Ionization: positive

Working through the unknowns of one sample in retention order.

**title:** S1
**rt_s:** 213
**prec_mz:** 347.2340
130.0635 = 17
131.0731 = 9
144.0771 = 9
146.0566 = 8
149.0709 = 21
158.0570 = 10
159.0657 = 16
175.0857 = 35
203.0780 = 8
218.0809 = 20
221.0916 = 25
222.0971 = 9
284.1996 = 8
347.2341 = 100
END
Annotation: Likely formula C20H30N2O3 ([M+H]+, ion C20H31N2O3+).

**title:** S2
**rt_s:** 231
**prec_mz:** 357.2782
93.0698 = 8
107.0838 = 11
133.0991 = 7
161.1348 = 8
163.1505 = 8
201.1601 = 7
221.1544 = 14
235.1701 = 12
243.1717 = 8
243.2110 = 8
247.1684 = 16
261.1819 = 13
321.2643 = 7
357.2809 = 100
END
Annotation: Composition C24H37O2+; not identified further.

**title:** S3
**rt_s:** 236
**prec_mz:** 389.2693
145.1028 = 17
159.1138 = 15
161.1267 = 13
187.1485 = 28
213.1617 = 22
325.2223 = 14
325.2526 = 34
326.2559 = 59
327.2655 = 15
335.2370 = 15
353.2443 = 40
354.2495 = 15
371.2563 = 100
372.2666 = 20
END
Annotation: Composition C24H37O4+; not identified further.

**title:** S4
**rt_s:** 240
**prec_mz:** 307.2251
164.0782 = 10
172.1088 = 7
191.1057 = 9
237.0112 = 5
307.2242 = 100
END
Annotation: Composition C17H32NaO3+; not identified further. Another ion of the same compound would help confirm this.

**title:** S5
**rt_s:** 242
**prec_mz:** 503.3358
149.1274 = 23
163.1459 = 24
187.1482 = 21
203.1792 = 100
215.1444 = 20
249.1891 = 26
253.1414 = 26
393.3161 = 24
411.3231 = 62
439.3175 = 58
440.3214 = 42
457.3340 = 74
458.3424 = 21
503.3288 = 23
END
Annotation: Composition C30H47O6+; not identified further.

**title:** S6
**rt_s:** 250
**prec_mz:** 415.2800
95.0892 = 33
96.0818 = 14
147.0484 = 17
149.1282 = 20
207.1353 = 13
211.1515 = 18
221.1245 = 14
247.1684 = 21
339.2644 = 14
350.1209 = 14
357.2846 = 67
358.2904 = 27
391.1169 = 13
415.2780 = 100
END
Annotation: By mass alone: 149.1282 C6H17N2O2+, 96.0818 C6H10N+.

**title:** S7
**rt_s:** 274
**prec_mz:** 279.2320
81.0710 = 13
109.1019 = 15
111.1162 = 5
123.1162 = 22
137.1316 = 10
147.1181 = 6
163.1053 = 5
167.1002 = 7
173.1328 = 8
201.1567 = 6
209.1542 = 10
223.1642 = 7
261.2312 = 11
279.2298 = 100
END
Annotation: Composition C18H31O2+; not identified further.

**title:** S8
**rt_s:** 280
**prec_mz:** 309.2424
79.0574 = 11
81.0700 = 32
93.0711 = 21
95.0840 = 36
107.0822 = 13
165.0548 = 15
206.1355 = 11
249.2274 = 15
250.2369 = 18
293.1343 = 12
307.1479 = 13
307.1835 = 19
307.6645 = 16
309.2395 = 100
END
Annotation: By mass alone: 81.0700 C6H9+.

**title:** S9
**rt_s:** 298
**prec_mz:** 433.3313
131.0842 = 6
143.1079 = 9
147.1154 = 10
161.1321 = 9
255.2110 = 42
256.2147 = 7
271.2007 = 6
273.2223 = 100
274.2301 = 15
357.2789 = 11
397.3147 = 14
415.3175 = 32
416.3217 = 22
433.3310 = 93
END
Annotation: Composition C27H45O4+; not identified further. This scan alone may not settle the call.
Candidates for C27H44O4 [M+H]+, with the chance of each: CC1COC(C2(O)OC3CC4C5CCC6CC(O)CCC6(C)C5CCC4(C)C3C2C)C1: 0.13; CC1COC2(OC3CC4C5CCC6CC(O)CCC6(C)C5CCC4(C)C3C2C)C1CO: 0.08; CC1COC2(OC3CC4C5CCC6CC(O)CCC6(C)C5CCC4(C)C3C2C)C(O)C1: 0.07; Barbourgenin, CC1C2C(CC3C4CCC5CC(O)CCC5(C)C4CCC32C)OC12CCC(CO)CO2: 0.04; not listed: 0.68
Annotated peaks: 433.3310 C27H45O4+ (precursor); 415.3175 C27H43O3+; 357.2789 C24H37O2+; 274.2301 C19H30O+•; 273.2223 C19H29O+; 255.2110 C19H27+; 161.1321 C12H17+

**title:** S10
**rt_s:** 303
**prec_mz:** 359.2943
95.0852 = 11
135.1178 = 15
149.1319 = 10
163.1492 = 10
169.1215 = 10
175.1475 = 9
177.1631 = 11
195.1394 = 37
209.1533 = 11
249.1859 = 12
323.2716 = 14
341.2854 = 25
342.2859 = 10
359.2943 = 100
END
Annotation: Composition C24H39O2+; not identified further. Class: Steroids and steroid derivatives.
Annotated peaks: 359.2943 C24H39O2+ (precursor); 341.2854 C24H37O+; 323.2716 C24H35+; 249.1859 C16H25O2+; 209.1533 C13H21O2+; 177.1631 C13H21+; 175.1475 C13H19+; 169.1215 C10H17O2+; 149.1319 C11H17+; 135.1178 C10H15+; 95.0852 C7H11+

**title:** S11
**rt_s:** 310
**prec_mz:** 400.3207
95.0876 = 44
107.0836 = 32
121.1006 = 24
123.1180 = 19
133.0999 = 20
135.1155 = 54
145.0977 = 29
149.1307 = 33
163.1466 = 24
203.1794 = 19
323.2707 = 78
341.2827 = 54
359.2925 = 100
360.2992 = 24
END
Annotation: Ion formula probably C26H42NO2+. This scan alone may not settle the call.

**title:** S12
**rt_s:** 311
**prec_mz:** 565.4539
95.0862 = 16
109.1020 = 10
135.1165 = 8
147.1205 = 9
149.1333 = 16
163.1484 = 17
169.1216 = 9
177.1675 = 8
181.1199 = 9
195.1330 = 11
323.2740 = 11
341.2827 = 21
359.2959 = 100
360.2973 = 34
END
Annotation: By mass alone: 163.1484 C12H19+, 149.1333 C11H17+, 135.1165 C10H15+, 109.1020 C8H13+, 95.0862 C7H11+.

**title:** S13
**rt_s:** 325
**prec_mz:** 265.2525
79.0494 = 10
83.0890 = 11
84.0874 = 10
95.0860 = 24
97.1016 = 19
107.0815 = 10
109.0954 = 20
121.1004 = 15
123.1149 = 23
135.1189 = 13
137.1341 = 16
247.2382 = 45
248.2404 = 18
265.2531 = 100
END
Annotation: Composition C18H33O+; not identified further.

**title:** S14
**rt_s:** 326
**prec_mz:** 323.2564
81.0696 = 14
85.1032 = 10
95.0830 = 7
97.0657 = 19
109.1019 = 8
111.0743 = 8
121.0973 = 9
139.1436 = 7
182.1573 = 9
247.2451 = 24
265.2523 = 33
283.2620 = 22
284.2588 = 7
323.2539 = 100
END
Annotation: By mass alone: 109.1019 C8H13+, 97.0657 C6H9O+, 81.0696 C6H9+.

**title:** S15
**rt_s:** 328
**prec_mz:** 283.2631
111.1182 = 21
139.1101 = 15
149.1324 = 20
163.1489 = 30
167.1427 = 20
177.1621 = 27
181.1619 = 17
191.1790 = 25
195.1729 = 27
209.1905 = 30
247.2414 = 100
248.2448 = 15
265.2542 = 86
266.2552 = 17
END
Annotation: Likely formula C18H34O2 ([M+H]+, ion C18H35O2+).

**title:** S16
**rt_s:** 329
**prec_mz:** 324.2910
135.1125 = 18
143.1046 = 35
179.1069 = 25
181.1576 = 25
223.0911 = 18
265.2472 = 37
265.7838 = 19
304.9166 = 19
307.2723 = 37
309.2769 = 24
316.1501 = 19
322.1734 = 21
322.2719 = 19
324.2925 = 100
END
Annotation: Ion formula probably C20H38NO2+.

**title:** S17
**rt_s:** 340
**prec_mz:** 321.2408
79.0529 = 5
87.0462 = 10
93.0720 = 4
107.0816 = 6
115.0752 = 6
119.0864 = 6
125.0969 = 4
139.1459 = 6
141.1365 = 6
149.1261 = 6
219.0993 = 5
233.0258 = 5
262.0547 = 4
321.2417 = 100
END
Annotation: Composition C18H34NaO3+; not identified further. Another ion of the same compound would help confirm this.

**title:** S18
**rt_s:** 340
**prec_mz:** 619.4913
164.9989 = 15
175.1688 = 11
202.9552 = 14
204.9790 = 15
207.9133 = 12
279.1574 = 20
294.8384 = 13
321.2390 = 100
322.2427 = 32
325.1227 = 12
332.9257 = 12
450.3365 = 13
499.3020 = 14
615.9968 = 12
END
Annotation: Ion formula probably C38H67O6+. This scan alone may not settle the call. Much of the strong signal is not assigned to this ion.

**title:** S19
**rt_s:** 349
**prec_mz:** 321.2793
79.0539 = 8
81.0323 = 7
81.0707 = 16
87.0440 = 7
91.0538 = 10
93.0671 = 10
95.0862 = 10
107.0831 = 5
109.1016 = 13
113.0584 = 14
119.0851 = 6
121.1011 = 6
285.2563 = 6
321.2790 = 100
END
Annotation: Tentatively the lipid FA 21:3 (C21H36O2, [M+H]+).
Annotated peaks: 321.2790 C21H37O2+ (precursor); 285.2563 C21H33+; 121.1011 C9H13+; 119.0851 C9H11+; 109.1016 C8H13+; 95.0862 C7H11+; 91.0538 C7H7+; 87.0440 C4H7O2+; 81.0707 C6H9+; 81.0323 C5H5O+; 79.0539 C6H7+

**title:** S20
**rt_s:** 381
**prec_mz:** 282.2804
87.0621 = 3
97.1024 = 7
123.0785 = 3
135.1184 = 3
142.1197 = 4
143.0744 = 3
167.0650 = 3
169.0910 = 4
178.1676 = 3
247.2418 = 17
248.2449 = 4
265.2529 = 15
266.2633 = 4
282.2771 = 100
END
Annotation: Tentatively the lipid FA 18:1 amide (C18H35NO, [M+H]+).

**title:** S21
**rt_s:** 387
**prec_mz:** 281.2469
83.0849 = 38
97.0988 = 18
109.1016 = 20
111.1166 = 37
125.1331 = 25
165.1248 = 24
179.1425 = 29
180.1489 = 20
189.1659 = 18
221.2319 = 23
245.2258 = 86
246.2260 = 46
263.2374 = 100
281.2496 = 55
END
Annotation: Mass differences fit 2 H2O to 245.2258. By mass alone: 125.1331 C9H17+, 111.1166 C8H15+, 109.1016 C8H13+, 83.0849 C6H11+.

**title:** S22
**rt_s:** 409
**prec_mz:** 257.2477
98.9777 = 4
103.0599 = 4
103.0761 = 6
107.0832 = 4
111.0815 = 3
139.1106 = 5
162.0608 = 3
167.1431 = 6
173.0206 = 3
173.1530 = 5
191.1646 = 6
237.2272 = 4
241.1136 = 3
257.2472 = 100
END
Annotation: Ion formula probably C16H33O2+.

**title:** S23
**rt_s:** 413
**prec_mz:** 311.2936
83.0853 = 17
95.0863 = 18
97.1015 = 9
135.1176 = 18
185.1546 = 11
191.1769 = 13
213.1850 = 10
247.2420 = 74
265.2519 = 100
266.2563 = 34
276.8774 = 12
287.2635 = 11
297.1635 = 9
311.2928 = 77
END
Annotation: Tentatively the lipid FA 18:1 ethyl ester (C20H38O2, [M+H]+).
Annotated peaks: 311.2928 C20H39O2+ (precursor); 265.2519 C18H33O+; 247.2420 C18H31+; 213.1850 C13H25O2+; 185.1546 C11H21O2+; 135.1176 C10H15+; 97.1015 C7H13+; 95.0863 C7H11+; 83.0853 C6H11+

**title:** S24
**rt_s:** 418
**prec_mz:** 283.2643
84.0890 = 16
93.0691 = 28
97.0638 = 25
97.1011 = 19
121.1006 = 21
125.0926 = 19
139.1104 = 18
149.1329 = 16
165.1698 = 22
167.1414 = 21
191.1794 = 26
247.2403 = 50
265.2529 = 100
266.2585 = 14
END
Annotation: Composition C18H35O2+; not identified further.

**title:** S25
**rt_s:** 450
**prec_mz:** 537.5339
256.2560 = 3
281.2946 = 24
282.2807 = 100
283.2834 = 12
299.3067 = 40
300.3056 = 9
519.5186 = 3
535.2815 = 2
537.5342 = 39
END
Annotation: [M+H]+ of C34H68N2O2; a weak lead is N-[2-(hexadecanoylamino)ethyl]hexadecanamide, CCCCCCCCCCCCCCCC(=O)NCCNC(=O)CCCCCCCCCCCCCCC or something close to it. Class: Fatty Acyls. This scan alone may not settle the call.
Candidates for C34H68N2O2 [M+H]+, with the chance of each: N-[2-(hexadecanoylamino)ethyl]hexadecanamide, CCCCCCCCCCCCCCCC(=O)NCCNC(=O)CCCCCCCCCCCCCCC: 0.63; not listed: 0.37
Annotated peaks: 537.5342 C34H69N2O2+ (precursor); 299.3067 C18H39N2O+; 282.2807 C18H36NO+; 281.2946 C18H37N2+

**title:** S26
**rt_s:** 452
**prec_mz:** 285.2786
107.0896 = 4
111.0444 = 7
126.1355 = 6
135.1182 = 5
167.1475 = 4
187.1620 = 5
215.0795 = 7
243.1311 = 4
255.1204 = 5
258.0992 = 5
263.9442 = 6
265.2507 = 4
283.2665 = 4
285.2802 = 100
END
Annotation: Ion formula probably C18H37O2+.

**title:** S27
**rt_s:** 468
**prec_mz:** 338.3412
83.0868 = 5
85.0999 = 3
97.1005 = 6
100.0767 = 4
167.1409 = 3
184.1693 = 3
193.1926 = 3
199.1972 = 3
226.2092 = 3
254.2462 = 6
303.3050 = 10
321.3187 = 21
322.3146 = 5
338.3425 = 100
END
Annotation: Composition C22H44NO+; not identified further.

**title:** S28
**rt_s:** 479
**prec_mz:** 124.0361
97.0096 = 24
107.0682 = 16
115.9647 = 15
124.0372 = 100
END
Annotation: Ion formula probably C4H7NNaO2+. This scan alone may not settle the call.

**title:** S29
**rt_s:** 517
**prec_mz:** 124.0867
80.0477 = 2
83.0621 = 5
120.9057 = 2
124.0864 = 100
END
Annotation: Composition C6H10N3+; not identified further. This scan alone may not settle the call.
